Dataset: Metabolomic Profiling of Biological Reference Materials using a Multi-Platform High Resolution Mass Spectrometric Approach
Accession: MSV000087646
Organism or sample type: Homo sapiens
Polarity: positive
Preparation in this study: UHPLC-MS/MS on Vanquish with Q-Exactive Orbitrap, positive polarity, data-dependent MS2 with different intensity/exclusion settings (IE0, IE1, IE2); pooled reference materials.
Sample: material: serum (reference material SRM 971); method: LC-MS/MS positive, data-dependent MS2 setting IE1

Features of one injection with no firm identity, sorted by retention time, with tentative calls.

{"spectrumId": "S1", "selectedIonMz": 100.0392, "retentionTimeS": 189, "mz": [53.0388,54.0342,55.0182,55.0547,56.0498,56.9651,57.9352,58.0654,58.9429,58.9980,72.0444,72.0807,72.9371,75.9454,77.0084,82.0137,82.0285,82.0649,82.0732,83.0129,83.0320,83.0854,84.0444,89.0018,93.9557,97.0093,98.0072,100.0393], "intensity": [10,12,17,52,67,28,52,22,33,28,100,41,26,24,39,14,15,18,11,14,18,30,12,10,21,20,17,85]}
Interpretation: Composition C4H6NO2+; not identified further.

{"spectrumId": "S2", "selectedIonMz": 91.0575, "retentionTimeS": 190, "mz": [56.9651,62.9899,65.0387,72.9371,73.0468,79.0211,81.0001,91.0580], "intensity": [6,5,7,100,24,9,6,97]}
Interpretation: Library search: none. Formula: undetermined. Precursor loses H2O to 73.0468.

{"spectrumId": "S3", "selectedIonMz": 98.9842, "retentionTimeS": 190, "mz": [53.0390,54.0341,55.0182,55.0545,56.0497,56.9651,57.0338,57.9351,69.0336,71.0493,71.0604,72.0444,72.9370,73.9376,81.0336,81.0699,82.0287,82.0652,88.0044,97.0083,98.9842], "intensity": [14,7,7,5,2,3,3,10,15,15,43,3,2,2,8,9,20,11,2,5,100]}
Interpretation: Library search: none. Formula: undetermined.

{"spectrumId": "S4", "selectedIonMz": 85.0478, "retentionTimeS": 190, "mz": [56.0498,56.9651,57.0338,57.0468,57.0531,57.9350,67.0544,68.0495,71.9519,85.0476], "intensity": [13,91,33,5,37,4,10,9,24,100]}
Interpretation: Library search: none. Formula: undetermined. Precursor loses CO to 57.0531.

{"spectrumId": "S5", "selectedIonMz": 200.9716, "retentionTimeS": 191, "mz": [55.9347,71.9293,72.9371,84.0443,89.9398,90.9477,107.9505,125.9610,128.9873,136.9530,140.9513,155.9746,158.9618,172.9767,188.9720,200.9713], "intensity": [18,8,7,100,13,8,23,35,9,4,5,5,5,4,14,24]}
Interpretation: Likely inorganic or metal-containing ion.

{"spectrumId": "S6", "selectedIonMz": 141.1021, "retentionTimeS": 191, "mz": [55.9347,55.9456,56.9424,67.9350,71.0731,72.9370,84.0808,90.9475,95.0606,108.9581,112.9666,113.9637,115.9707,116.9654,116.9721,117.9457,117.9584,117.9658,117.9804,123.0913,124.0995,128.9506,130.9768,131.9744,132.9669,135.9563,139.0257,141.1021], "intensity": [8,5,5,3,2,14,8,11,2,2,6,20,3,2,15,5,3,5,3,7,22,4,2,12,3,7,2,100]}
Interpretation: Best ion formula, uncertain: C7H13N2O+.

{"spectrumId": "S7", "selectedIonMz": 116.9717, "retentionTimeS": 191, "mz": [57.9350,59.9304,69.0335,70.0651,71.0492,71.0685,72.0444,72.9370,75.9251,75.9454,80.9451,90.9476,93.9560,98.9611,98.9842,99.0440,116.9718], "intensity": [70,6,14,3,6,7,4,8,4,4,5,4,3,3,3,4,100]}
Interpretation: Likely inorganic or metal-containing ion.

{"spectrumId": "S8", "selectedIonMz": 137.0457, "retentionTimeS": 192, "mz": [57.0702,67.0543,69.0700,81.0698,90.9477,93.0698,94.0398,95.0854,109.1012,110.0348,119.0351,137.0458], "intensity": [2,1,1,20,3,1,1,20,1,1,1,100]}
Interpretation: Ion C5H5N4O+, likely [M+H]+ of C5H4N4O; structure open.

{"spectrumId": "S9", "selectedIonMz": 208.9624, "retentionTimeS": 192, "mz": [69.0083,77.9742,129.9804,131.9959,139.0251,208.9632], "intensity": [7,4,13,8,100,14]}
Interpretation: Ion C4H3Cl2N4O2+, likely [M+H]+ of C4H2Cl2N4O2; structure open.
Chance of each structure for C4H2Cl2N4O2 [M+H]+: 0.47 4,6-dichloro-1,6a-dihydroimidazo[4,5-d]imidazole-2,5-dione, O=C1N=C2C(N1)N(Cl)C(=O)N2Cl; 0.53 other
Annotated peaks: 69.0083 C2HN2O+; 77.9742 CHClNO+; 129.9804 C3HClN3O+ loss of CH2ClNO; 131.9959 C3H3ClN3O+ loss of CClNO; 139.0251 C4H3N4O2+ loss of Cl2; 208.9632 C4H3Cl2N4O2+ precursor

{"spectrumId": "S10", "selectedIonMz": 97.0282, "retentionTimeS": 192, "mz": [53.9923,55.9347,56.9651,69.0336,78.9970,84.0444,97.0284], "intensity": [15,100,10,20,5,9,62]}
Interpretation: Best ion formula, uncertain: C5H5O2+.

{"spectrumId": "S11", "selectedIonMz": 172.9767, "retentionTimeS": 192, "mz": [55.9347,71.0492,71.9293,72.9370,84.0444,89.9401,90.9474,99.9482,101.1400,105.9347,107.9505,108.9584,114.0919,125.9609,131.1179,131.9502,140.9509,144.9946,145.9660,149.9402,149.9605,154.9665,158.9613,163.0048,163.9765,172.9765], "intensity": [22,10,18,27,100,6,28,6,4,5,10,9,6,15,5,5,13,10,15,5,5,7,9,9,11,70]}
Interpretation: Likely inorganic or metal-containing ion.

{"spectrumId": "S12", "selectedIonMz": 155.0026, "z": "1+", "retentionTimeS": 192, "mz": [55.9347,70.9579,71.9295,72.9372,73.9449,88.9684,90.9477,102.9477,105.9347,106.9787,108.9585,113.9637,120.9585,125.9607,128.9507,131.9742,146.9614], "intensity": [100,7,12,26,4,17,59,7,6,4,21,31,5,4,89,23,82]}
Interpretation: Likely inorganic or metal-containing ion.

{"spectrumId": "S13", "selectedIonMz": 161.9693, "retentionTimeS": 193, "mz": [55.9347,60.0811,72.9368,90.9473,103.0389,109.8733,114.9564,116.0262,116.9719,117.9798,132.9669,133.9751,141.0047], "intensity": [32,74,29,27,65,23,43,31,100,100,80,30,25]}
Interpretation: Likely inorganic or metal-containing ion.

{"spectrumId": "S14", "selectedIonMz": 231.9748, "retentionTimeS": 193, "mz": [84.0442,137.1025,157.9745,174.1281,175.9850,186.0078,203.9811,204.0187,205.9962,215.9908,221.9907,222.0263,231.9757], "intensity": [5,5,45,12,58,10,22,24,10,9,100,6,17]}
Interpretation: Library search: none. Formula: undetermined. Precursor loses CO to 203.9811, C2H2O3 to 157.9745.

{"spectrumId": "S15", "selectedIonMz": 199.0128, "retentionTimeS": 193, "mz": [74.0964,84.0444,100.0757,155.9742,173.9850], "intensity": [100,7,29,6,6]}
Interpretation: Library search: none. Formula: undetermined.

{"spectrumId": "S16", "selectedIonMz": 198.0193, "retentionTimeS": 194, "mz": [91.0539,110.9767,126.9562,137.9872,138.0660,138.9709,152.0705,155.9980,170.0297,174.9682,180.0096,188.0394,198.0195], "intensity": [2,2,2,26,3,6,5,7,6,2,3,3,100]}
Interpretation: Best ion formula, uncertain: C5H10Cl2N3O+.
Annotated peaks: 110.9767 C3H5Cl2+ loss of C2H5N3O; 137.9872 C4H6Cl2N+ loss of CH4N2O; 138.9709 C4H5Cl2O+ loss of CH5N3; 155.9980 C4H8Cl2NO+ loss of CH2N2; 180.0096 C5H8Cl2N3+ loss of H2O; 198.0195 C5H10Cl2N3O+ precursor

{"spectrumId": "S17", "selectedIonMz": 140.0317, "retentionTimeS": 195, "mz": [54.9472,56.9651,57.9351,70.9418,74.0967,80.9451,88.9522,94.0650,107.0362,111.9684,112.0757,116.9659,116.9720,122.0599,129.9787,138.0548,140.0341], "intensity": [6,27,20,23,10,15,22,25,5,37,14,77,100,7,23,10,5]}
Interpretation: Best ion formula, uncertain: C4H7NNaO3+. Another ion of the same compound would help confirm this. Some main peaks are unassigned, so the spectrum may be mixed.

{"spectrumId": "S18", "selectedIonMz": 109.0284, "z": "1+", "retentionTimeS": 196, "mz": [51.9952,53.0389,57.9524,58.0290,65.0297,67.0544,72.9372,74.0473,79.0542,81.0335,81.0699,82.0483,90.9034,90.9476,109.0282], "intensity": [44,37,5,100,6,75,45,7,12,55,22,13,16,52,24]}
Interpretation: Composition C6H5O2+; not identified further. A better scan would help confirm this. Some main peaks are unassigned, so the spectrum may be mixed.

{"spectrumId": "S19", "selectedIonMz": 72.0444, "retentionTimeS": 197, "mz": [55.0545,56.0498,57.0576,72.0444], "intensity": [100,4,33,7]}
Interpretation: Best ion formula, uncertain: C3H6NO+. Some main peaks are unassigned, so the spectrum may be mixed.
